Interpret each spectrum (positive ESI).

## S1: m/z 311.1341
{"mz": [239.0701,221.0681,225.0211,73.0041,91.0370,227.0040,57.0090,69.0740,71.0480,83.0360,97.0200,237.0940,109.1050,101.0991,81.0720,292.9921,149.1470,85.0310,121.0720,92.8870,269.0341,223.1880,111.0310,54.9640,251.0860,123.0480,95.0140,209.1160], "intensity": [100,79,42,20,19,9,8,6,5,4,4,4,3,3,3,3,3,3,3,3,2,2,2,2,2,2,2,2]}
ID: Likely siloxane background ion. This scan alone may not settle the call. (p = 0.93). tR 2153 s.

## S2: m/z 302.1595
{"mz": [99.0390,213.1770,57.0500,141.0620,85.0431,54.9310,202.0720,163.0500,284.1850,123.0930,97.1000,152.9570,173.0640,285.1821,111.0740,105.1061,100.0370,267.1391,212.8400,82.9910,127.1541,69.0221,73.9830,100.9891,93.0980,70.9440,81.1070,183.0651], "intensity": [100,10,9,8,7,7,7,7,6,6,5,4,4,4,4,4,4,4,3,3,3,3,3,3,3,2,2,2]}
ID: Composition C14H24NO6+; not identified further. This scan alone may not settle the call. Some main peaks are unassigned, so the spectrum may be mixed. tR 2152 s.

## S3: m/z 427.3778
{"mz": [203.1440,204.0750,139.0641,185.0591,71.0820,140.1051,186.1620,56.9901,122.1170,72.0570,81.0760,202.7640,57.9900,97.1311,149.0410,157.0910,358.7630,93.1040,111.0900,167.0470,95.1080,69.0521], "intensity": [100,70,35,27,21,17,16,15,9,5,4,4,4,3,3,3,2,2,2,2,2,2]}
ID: Composition C26H51O4+; not identified further. This scan alone may not settle the call. Some main peaks are unassigned, so the spectrum may be mixed. tR 2153 s.

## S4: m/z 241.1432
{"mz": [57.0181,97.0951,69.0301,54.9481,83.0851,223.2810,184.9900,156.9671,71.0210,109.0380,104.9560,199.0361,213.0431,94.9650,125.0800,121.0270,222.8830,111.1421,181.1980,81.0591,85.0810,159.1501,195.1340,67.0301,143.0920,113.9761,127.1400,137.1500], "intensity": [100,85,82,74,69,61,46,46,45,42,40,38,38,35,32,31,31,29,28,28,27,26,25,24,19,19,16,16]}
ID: No annotation. tR 2155 s.

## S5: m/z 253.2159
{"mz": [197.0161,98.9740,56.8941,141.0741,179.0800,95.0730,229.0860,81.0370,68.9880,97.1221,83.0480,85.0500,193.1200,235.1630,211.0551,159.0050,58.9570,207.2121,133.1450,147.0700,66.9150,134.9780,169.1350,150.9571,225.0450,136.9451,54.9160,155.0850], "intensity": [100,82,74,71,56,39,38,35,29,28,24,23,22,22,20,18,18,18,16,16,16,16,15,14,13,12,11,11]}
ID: Unassigned. tR 2154 s.

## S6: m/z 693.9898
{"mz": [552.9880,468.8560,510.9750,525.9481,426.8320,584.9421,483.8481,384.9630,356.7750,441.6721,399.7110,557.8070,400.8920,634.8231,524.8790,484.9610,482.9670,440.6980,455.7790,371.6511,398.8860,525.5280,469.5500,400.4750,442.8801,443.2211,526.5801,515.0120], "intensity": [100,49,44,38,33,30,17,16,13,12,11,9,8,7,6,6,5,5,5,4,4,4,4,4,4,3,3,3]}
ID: Likely inorganic or metal-containing ion. (p = 0.65). tR 2154 s.

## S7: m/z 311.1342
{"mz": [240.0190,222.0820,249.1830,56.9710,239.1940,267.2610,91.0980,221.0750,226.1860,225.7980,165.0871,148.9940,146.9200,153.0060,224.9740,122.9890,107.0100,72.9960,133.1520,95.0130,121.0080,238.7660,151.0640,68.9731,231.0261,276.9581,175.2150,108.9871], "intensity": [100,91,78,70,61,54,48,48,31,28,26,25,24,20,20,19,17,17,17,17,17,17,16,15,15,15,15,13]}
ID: Likely siloxane background ion. This scan alone may not settle the call. (p = 0.93). tR 2155 s.

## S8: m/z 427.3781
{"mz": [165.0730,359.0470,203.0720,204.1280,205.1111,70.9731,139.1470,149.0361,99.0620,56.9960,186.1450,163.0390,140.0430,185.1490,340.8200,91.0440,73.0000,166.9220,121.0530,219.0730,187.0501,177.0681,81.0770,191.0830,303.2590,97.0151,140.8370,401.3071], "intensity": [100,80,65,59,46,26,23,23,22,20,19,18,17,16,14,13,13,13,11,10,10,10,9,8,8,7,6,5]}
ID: Composition C26H51O4+; not identified further. This scan alone may not settle the call. Some main peaks are unassigned, so the spectrum may be mixed. tR 2154 s.

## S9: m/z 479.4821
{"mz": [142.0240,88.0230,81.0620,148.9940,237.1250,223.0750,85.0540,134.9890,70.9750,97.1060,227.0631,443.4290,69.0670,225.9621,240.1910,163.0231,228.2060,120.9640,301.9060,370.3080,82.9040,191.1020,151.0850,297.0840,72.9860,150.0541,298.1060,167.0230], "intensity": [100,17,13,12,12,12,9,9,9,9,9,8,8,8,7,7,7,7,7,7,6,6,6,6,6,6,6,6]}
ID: Unknown. tR 2154 s.

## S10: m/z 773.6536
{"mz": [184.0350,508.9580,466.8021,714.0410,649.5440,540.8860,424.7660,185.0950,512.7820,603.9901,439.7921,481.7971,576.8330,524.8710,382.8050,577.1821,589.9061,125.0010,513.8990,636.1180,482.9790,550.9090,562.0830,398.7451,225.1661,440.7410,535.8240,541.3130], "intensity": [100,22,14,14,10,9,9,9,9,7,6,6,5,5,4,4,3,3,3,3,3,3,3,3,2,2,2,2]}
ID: Ion formula probably C44H90N2O6P+. tR 2154 s.

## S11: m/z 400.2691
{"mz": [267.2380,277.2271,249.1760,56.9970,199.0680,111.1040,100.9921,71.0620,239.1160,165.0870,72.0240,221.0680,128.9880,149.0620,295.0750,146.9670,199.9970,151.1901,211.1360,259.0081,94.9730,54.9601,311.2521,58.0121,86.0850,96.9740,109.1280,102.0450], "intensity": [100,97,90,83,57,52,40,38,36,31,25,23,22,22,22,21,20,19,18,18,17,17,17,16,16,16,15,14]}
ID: Ion formula probably C21H38NO6+. Some main peaks are unassigned, so the spectrum may be mixed. tR 2152 s.

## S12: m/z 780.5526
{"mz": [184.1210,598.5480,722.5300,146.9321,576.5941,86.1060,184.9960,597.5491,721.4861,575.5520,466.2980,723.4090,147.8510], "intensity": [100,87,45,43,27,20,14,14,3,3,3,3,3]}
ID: Ion formula probably C44H79NO8P+. This scan alone may not settle the call. Some main peaks are unassigned, so the spectrum may be mixed. tR 2153 s.

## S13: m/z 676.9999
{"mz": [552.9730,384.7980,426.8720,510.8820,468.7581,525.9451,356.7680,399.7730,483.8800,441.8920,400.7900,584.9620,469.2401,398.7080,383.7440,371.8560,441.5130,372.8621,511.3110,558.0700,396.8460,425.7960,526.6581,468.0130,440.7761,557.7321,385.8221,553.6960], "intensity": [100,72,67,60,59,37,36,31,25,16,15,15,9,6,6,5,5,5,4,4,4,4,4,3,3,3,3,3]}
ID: Likely inorganic or metal-containing ion. (p = 0.65). tR 2154 s.

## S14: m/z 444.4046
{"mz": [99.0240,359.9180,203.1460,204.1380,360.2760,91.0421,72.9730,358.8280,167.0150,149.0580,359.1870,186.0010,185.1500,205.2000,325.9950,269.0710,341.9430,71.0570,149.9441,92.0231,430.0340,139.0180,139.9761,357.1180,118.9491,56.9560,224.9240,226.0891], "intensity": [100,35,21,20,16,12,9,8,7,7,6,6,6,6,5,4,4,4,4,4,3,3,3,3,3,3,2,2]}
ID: Ion formula probably C26H54NO4+. tR 2155 s.

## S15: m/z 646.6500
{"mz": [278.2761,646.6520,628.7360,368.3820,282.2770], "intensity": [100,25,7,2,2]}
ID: Ion formula probably C43H84NO2+. This scan alone may not settle the call. Some main peaks are unassigned, so the spectrum may be mixed. tR 2153 s.

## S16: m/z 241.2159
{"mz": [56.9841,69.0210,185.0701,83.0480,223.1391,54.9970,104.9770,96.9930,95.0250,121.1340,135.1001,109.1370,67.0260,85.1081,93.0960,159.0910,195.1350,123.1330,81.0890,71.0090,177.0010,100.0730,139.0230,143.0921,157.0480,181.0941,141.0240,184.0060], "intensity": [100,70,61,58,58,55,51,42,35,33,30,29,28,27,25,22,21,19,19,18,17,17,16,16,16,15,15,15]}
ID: No confident match or formula. tR 2152 s.

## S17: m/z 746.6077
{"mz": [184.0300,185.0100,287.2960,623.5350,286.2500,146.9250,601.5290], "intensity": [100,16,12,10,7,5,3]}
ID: Ranked ion formulas (unconfirmed): C42H85NO7P+ (score 0.20, explains 58%). tR 2153 s.

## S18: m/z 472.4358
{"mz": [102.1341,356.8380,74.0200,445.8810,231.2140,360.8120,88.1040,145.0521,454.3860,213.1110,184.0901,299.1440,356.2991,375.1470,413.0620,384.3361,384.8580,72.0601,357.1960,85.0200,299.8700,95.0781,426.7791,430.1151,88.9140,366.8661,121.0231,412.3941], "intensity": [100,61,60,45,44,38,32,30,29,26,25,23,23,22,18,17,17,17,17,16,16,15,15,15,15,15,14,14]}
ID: Ion formula probably C28H58NO4+. This scan alone may not settle the call. Some main peaks are unassigned, so the spectrum may be mixed. tR 2153 s.

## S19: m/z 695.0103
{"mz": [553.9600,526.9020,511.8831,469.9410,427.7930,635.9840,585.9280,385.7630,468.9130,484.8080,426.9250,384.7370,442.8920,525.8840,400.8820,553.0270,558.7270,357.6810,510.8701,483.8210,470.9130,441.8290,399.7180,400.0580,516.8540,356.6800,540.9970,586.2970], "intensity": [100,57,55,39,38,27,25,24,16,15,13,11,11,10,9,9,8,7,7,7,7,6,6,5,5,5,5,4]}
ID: Likely inorganic or metal-containing ion. (p = 0.65). tR 2152 s.

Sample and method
Organism: Homo sapiens
Acquired on: Orbitrap Eclipse
Study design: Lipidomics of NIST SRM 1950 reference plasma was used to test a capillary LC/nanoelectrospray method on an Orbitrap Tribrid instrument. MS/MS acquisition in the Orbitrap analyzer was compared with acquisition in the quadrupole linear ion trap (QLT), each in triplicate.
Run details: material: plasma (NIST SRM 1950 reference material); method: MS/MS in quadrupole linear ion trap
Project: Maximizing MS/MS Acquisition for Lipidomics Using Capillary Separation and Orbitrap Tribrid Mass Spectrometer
